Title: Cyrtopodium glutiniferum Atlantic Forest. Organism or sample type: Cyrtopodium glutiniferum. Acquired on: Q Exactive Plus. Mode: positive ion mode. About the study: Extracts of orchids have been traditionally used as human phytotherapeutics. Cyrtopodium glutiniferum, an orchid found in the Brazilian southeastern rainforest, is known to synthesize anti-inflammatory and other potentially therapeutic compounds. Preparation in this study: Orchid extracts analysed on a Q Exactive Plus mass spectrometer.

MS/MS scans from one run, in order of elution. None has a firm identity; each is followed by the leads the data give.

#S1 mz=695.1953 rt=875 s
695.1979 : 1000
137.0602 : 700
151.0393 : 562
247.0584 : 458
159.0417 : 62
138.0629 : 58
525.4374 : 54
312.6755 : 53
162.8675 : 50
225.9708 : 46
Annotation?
Likely formula C33H36O15 ([M+Na]+, ion C33H36NaO15+). Class: Tannins. This ion alone may not settle the call. Confidence 0.87.
Annotated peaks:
- 695.1979 C33H36NaO15+ (precursor)
- 247.0584 C11H12NaO5+
- 159.0417 C8H8NaO2+
- 151.0393 C8H7O3+
- 137.0602 C8H9O2+

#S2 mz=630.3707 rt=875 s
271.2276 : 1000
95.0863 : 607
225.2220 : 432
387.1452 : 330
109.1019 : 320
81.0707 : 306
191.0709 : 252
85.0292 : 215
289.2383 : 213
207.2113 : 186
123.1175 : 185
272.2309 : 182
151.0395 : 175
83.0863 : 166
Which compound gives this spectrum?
Likely formula C28H52O14 ([M+NH4]+, ion C28H56NO14+). This ion alone may not settle the call. Confidence 0.87.
Annotated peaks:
- 289.2383 C16H33O4+
- 271.2276 C16H31O3+
- 225.2220 C15H29O+
- 207.2113 C15H27+
- 191.0709 C11H11O3+
- 151.0395 C8H7O3+
- 123.1175 C9H15+
- 109.1019 C8H13+
- 95.0863 C7H11+
- 85.0292 C4H5O2+
- 83.0863 C6H11+
- 81.0707 C6H9+

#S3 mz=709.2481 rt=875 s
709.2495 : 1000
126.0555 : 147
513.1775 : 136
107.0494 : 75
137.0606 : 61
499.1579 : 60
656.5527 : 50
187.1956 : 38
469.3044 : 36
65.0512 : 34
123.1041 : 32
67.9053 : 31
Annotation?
Fragments with one fitting formula: 137.0606 C8H9O2+, 126.0555 C6H8NO2+, 107.0494 C7H7O+. No formula scored well. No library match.

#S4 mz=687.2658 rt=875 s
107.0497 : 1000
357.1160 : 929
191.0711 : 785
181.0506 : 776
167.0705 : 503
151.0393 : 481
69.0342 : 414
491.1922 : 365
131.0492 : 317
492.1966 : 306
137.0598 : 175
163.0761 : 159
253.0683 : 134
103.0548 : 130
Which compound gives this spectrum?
Fragments with one fitting formula: 107.0497 C7H7O+, 103.0548 C8H7+, 69.0342 C4H5O+. No formula scored well. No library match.

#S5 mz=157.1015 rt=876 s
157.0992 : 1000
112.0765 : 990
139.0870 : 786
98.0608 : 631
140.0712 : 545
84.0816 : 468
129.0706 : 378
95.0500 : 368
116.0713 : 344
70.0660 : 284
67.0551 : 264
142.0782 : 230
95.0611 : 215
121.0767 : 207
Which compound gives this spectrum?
Losses from the precursor: C2H4 to 129.0706. Fragments with one fitting formula: 129.0706 C10H9+. No formula scored well. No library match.

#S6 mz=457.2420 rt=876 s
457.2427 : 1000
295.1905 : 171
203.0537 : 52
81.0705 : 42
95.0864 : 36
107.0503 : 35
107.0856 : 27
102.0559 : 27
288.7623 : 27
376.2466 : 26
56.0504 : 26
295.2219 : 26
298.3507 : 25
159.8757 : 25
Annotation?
Best ion formula, uncertain: C21H38NaO9+. This scan alone may not settle the call. Confidence 0.72.
Annotated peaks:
- 457.2427 C21H38NaO9+ (precursor)
- 295.1905 C15H28NaO4+ (loss of C6H10O5)
- 203.0537 C6H12NaO6+
- 107.0856 C8H11+
- 107.0503 C7H7O+
- 95.0864 C7H11+
- 81.0705 C6H9+

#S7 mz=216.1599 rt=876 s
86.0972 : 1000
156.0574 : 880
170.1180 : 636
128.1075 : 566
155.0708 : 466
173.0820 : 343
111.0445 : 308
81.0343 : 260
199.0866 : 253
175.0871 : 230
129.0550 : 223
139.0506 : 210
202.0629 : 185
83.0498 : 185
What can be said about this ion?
Likely formula C11H21NO3 ([M+H]+, ion C11H22NO3+). Confidence 0.88.
Ranked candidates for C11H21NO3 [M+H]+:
- 0.24 Ethyl 3-(N-butylacetamido)propionate, CCCCN(CCC(=O)OCC)C(C)=O
- 0.76 other
Annotated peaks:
- 170.1180 C9H16NO2+ (loss of C2H6O)
- 129.0550 C6H9O3+ (loss of C5H13N)
- 128.1075 C7H14NO+ (loss of C4H8O2)
- 111.0445 C6H7O2+ (loss of C5H15NO)
- 86.0972 C5H12N+ (loss of C6H10O3)
- 83.0498 C5H7O+ (loss of C6H15NO2)
- 81.0343 C5H5O+ (loss of C6H17NO2)

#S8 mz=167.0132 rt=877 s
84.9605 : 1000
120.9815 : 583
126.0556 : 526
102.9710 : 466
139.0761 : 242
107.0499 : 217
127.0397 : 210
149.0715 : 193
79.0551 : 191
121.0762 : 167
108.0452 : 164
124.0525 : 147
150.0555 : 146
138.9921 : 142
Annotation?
No formula scored well. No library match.

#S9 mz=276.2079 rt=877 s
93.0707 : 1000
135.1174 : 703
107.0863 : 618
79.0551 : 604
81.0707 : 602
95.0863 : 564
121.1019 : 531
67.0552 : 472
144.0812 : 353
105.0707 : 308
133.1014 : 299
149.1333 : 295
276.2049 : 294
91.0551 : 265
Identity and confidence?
Fragments with one fitting formula: 149.1333 C11H17+, 144.0812 C10H10N+, 135.1174 C10H15+, 133.1014 C10H13+, 121.1019 C9H13+, 107.0863 C8H11+, 105.0707 C8H9+, 95.0863 C7H11+, 93.0707 C7H9+, 91.0551 C7H7+, 81.0707 C6H9+, 79.0551 C6H7+. Commonly read as 91.0551 (benzyl or tropylium), though other structures fit. Candidate ion formulas, none certain: C16H26N3O+ 0.37. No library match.

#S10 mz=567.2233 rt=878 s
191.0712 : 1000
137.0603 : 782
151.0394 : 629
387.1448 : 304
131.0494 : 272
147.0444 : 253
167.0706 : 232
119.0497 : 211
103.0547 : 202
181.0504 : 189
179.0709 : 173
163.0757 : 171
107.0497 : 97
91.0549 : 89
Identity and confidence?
Fragments with one fitting formula: 151.0394 C8H7O3+, 131.0494 C9H7O+, 107.0497 C7H7O+, 103.0547 C8H7+, 91.0549 C7H7+. No formula scored well. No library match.

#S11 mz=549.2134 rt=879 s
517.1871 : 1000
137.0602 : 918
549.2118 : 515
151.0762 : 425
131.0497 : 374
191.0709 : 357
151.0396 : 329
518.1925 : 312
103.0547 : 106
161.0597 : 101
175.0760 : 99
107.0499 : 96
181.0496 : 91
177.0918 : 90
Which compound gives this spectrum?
Fragments with one fitting formula: 151.0762 C9H11O2+, 107.0499 C7H7O+, 103.0547 C8H7+. No formula scored well. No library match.

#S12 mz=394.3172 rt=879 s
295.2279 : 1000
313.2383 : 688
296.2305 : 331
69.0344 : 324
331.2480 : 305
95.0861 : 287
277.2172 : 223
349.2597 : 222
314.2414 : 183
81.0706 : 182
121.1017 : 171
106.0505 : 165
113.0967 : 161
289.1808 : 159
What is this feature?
Best ion formula, uncertain: C20H44NO6+. This ion alone may not settle the call. Confidence 0.69.
Annotated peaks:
- 349.2597 C18H37O6+ (loss of C2H7N)
- 313.2383 C18H33O4+ (loss of C2H11NO2)
- 295.2279 C18H31O3+ (loss of C2H13NO3)
- 277.2172 C18H29O2+ (loss of C2H15NO4)
- 121.1017 C9H13+
- 113.0967 C7H13O+
- 106.0505 C3H8NO3+
- 95.0861 C7H11+
- 81.0706 C6H9+
- 69.0344 C4H5O+

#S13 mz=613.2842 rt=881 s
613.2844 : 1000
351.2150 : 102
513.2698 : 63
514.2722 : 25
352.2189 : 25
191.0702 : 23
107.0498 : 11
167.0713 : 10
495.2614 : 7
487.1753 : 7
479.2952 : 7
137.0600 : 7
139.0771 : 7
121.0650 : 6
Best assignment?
Likely formula C28H46O13 ([M+Na]+, ion C28H46NaO13+).

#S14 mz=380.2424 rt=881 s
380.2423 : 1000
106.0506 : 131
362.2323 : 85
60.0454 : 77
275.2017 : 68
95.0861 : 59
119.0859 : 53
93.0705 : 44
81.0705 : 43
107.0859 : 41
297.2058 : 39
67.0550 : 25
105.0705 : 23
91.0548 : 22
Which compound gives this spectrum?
Losses from the precursor: H2O to 362.2323. Fragments with one fitting formula: 119.0859 C9H11+, 107.0859 C8H11+, 106.0506 C3H8NO3+, 105.0705 C8H9+, 95.0861 C7H11+, 93.0705 C7H9+, 91.0548 C7H7+, 81.0705 C6H9+, 67.0550 C5H7+. Commonly read as 91.0548 (benzyl or tropylium), though other structures fit. No formula scored well. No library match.

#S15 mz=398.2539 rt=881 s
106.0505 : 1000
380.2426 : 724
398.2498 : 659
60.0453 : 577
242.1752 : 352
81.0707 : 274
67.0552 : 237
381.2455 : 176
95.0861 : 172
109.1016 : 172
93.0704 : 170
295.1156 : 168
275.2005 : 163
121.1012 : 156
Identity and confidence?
Likely formula C21H35NO6 ([M+H]+, ion C21H36NO6+). Confidence 0.83.
Annotated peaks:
- 121.1012 C9H13+
- 109.1016 C8H13+
- 106.0505 C3H8NO3+
- 95.0861 C7H11+
- 93.0704 C7H9+
- 81.0707 C6H9+
- 67.0552 C5H7+
- 60.0453 C2H6NO+

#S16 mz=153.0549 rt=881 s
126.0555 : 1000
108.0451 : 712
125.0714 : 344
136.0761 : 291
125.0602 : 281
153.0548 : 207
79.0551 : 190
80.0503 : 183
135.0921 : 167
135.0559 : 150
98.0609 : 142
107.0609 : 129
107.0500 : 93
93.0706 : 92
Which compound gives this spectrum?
Likely formula C8H8O3 ([M+H]+, ion C8H9O3+). Much of the strong signal is not assigned to this ion.

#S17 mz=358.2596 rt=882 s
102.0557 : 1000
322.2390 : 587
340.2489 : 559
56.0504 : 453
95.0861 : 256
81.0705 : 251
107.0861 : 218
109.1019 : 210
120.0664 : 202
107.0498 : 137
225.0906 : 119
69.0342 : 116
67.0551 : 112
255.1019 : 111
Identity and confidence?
Likely formula C19H35NO5 ([M+H]+, ion C19H36NO5+). Confidence 0.90.
Annotated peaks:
- 322.2390 C19H32NO3+ (loss of 2 H2O)
- 120.0664 C4H10NO3+
- 109.1019 C8H13+
- 107.0861 C8H11+
- 107.0498 C7H7O+
- 102.0557 C4H8NO2+
- 95.0861 C7H11+
- 81.0705 C6H9+
- 69.0342 C4H5O+
- 67.0551 C5H7+
- 56.0504 C3H6N+

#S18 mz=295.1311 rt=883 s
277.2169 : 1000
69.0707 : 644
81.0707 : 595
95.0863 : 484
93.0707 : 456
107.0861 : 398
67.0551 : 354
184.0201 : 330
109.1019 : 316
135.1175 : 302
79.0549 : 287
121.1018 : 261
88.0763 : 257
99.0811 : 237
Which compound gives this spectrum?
Fragments with one fitting formula: 135.1175 C10H15+, 121.1018 C9H13+, 109.1019 C8H13+, 107.0861 C8H11+, 99.0811 C6H11O+, 95.0863 C7H11+, 93.0707 C7H9+, 88.0763 C4H10NO+, 81.0707 C6H9+, 79.0549 C6H7+. No formula scored well. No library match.

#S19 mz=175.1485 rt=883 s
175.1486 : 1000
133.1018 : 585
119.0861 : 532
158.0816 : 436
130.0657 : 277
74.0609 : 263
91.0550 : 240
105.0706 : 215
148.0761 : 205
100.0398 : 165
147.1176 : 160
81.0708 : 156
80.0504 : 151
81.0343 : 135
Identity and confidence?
Losses from the precursor: C2H4 to 147.1176, C3H6 to 133.1018, C4H8 to 119.0861. Fragments with one fitting formula: 147.1176 C11H15+, 133.1018 C10H13+, 119.0861 C9H11+, 105.0706 C8H9+, 91.0550 C7H7+, 81.0708 C6H9+. Commonly read as 91.0550 (benzyl or tropylium), though other structures fit. No formula scored well. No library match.

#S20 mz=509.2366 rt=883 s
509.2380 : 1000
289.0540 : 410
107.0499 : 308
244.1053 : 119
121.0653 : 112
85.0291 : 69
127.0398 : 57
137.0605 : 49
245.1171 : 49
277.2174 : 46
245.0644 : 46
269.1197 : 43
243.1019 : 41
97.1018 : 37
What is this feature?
Likely formula C24H38O10 ([M+Na]+, ion C24H38NaO10+). This scan alone may not settle the call. Confidence 0.89.
Annotated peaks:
- 509.2380 C24H38NaO10+ (precursor)
- 289.0540 C9H14NaO9+
- 277.2174 C18H29O2+
- 245.1171 C13H18NaO3+
- 245.0644 C8H14NaO7+
- 243.1019 C15H15O3+
- 137.0605 C8H9O2+
- 127.0398 C6H7O3+
- 121.0653 C8H9O+
- 107.0499 C7H7O+
- 97.1018 C7H13+
- 85.0291 C4H5O2+

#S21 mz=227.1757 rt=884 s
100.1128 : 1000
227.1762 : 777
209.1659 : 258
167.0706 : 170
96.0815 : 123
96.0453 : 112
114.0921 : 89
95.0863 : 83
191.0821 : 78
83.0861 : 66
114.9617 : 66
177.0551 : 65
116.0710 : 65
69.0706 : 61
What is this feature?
The ion is C12H23N2O2+. This scan alone may not settle the call. Confidence 0.94.
Annotated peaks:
- 227.1762 C12H23N2O2+ (precursor)
- 209.1659 C12H21N2O+ (loss of H2O)
- 116.0710 C5H10NO2+ (loss of C7H13N)
- 114.0921 C6H12NO+ (loss of C6H11NO)
- 100.1128 C6H14N+ (loss of C6H9NO2)
- 96.0815 C6H10N+ (loss of C6H13NO2)
- 96.0453 C5H6NO+ (loss of C7H17NO)
- 95.0863 C7H11+ (loss of C5H12N2O2)
- 83.0861 C6H11+ (loss of C6H12N2O2)
- 69.0706 C5H9+ (loss of C7H14N2O2)

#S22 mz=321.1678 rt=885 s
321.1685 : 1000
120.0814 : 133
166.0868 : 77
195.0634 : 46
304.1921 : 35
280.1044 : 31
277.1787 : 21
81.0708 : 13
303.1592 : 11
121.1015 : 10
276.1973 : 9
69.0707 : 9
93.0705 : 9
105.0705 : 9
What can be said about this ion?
Losses from the precursor: CO2 to 277.1787. Fragments with one fitting formula: 121.1015 C9H13+, 120.0814 C8H10N+, 105.0705 C8H9+, 93.0705 C7H9+, 81.0708 C6H9+, 69.0707 C5H9+. Commonly read as 120.0814 (phenylalanine immonium), though other structures fit. No formula scored well. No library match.

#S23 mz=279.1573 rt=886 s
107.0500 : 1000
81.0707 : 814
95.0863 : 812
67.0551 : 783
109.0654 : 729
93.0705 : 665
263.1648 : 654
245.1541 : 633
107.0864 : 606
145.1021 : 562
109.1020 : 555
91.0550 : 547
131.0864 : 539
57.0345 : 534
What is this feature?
The ion is C14H24NaO4+. This scan alone may not settle the call. Confidence 0.91.
Annotated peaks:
- 145.1021 C11H13+ (loss of C3H11NaO4)
- 131.0864 C10H11+ (loss of C4H13NaO4)
- 109.1020 C8H13+ (loss of C6H11NaO4)
- 109.0654 C7H9O+ (loss of C7H15NaO3)
- 107.0864 C8H11+ (loss of C6H13NaO4)
- 107.0500 C7H7O+ (loss of C7H17NaO3)
- 95.0863 C7H11+ (loss of C7H13NaO4)
- 93.0705 C7H9+ (loss of C7H15NaO4)
- 91.0550 C7H7+ (loss of C7H17NaO4)
- 81.0707 C6H9+ (loss of C8H15NaO4)
- 67.0551 C5H7+
- 57.0345 C3H5O+

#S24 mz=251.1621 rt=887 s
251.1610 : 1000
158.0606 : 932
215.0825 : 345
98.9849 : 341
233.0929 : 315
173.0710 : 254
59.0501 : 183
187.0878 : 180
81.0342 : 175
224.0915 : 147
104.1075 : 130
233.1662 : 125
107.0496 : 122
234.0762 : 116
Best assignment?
Fragments with one fitting formula: 104.1075 C5H14NO+. No formula scored well. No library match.

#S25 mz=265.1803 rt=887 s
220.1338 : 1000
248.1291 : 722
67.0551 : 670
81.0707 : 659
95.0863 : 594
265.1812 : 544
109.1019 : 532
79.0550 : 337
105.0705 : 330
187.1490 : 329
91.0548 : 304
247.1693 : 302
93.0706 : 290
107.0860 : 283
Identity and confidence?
The ion is C16H25O3+. Confidence 0.98.
Annotated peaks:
- 265.1812 C16H25O3+ (precursor)
- 187.1490 C14H19+ (loss of C2H6O3)
- 109.1019 C8H13+ (loss of C8H12O3)
- 107.0860 C8H11+ (loss of C8H14O3)
- 105.0705 C8H9+ (loss of C8H16O3)
- 95.0863 C7H11+ (loss of C9H14O3)
- 93.0706 C7H9+ (loss of C9H16O3)
- 91.0548 C7H7+ (loss of C9H18O3)
- 81.0707 C6H9+ (loss of C10H16O3)
- 79.0550 C6H7+ (loss of C10H18O3)
- 67.0551 C5H7+ (loss of C11H18O3)

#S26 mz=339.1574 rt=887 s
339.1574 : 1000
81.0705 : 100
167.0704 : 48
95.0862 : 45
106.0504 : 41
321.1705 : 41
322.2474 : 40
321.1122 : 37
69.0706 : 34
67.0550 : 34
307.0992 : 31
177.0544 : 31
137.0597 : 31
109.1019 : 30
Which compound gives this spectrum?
Fragments with one fitting formula: 109.1019 C8H13+, 106.0504 C3H8NO3+, 95.0862 C7H11+, 81.0705 C6H9+, 69.0706 C5H9+, 67.0550 C5H7+. No formula scored well. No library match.

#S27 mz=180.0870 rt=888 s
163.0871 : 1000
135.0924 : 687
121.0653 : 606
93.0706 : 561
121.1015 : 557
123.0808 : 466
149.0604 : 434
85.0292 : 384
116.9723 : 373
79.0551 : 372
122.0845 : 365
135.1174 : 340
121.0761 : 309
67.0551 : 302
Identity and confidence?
The ion is C6H14NO5+. This ion alone may not settle the call. Much of the strong signal is not assigned to this ion.

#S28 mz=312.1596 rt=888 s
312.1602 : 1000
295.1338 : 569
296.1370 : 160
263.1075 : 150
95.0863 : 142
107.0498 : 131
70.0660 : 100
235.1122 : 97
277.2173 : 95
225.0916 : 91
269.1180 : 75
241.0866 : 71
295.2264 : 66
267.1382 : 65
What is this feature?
Likely metal adduct ion. Confidence 0.54.

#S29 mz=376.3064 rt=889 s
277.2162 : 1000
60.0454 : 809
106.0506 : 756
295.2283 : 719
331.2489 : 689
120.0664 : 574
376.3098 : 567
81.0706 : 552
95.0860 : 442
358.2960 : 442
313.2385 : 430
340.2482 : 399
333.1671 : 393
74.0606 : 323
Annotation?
Best ion formula, uncertain: C20H42NO5+. Confidence 0.81.
Annotated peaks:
- 376.3098 C20H42NO5+ (precursor)
- 331.2489 C18H35O5+ (loss of C2H7N)
- 313.2385 C18H33O4+ (loss of C2H9NO)
- 295.2283 C18H31O3+ (loss of C2H11NO2)
- 120.0664 C4H10NO3+
- 106.0506 C3H8NO3+
- 95.0860 C7H11+
- 81.0706 C6H9+
- 74.0606 C3H8NO+
- 60.0454 C2H6NO+
